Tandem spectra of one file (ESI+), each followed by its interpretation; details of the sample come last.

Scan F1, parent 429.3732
149.096 : 9 C10H13O+; 163.112 : 11 C11H15O+; 164.084 : 14 C10H12O2+•; 165.091 : 100 C10H13O2+; 166.094 : 10; 167.071 : 10; 177.090 : 11; 191.107 : 13 C12H15O2+; 205.122 : 13 C13H17O2+; 429.373 : 9 precursor
Identity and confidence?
C29H49O2+; most likely C29H48O2 as [M+H]+. No structure assigned. RT 10.7 min.
Chance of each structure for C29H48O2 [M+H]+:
  C=C(C)CCCC(C)CCCC(C)CCCC1(C)CCc2c(C)c(O)c(C)c(C)c2O1 (30%)
  C=C(C)C(CCC(C)CCCC(C)C)CCC1(C)CCc2c(C)c(O)c(C)c(C)c2O1 (3%)
  none of these (67%)

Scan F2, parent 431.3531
149.097 : 11 C10H13O+; 151.076 : 23 C9H11O2+; 163.111 : 12 C11H15O+; 164.083 : 13 C10H12O2+•; 165.055 : 12 C9H9O3+; 165.091 : 100 C10H13O2+; 167.071 : 47 C9H11O3+; 177.091 : 16 C11H13O2+; 191.108 : 11 C12H15O2+; 205.122 : 14 C13H17O2+
Best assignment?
Ion formula probably C28H47O3+. A better scan would help confirm this. RT 10.5 min.
Chance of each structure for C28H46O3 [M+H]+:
  CC1=C(C)C2=C(CCC(C)(CCCC(C)CCCC(C)CCCC(C)C)O2)C(=O)C1=O (7%)
  CC(=CCC1=C(O)C(C)=C(C)C(=O)C1=O)CCCC(C)CCCC(C)CCCC(C)C (4%)
  Cc1c(O)cc2c(c1C)OC(C)(CCCC(C)CCCC(C)CCCC(C)C)CC2=O (3%)
  none of these (86%)

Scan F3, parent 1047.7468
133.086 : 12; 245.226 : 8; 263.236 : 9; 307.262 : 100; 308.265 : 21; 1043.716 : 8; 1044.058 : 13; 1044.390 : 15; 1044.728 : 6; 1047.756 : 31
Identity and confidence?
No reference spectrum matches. No formula scored well. By mass alone: 133.086 C6H13O3+. RT 11.6 min.

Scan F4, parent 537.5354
254.246 : 2; 281.295 : 16 C18H37N2+; 282.279 : 100 C18H36NO+; 283.285 : 23; 299.305 : 25; 300.309 : 3
Identity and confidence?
Tentatively N-[2-(hexadecanoylamino)ethyl]hexadecanamide, CCCCCCCCCCCCCCCC(=O)NCCNC(=O)CCCCCCCCCCCCCCC or a related isomer (C34H68N2O2, [M+H]+). Class: Fatty Acyls. RT 11.9 min.
Chance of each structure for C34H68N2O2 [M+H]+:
  N-[2-(hexadecanoylamino)ethyl]hexadecanamide, CCCCCCCCCCCCCCCC(=O)NCCNC(=O)CCCCCCCCCCCCCCC (68%)
  none of these (32%)

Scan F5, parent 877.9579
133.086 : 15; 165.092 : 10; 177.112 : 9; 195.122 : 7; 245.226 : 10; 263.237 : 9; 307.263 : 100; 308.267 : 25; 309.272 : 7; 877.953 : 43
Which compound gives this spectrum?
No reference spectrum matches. No formula scored well. By mass alone: 165.092 C10H13O2+, 133.086 C6H13O3+. RT 10.9 min.

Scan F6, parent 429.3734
149.098 : 11; 151.077 : 15; 163.112 : 10 C11H15O+; 164.080 : 20; 165.091 : 100 C10H13O2+; 166.095 : 16; 167.072 : 20; 177.091 : 14 C11H13O2+; 205.121 : 18; 365.109 : 9
Which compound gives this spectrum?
The ion is C29H49O2+. A better scan would help confirm this. RT 11.2 min.

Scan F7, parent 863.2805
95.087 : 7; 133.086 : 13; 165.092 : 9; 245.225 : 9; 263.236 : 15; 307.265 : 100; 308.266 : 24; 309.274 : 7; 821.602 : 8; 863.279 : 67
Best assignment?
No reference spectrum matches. No formula scored well. By mass alone: 165.092 C10H13O2+, 133.086 C6H13O3+. RT 11.4 min.

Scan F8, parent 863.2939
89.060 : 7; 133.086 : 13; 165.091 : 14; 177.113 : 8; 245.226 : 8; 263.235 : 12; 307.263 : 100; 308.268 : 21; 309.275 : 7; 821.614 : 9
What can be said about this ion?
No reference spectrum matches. No formula scored well. By mass alone: 133.086 C6H13O3+, 89.060 C4H9O2+. RT 10.8 min.

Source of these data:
Source given for the study: food metagenome
Mass spectrometer: maXis
Preparation in this study: Standard ethanol extraction of liquid foods; C18 reversed-phase UHPLC on a Bruker maXis Impact, positive polarity data-dependent MS/MS.
Material: Milk_cows_fluid_whole
Method: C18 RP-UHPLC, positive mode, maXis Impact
Extract: ethanol
Study: GFOP - Food - Plate8 normalLQ
Keywords: Global FoodOmics, GFOP, food, beverage, liquid, metabolome
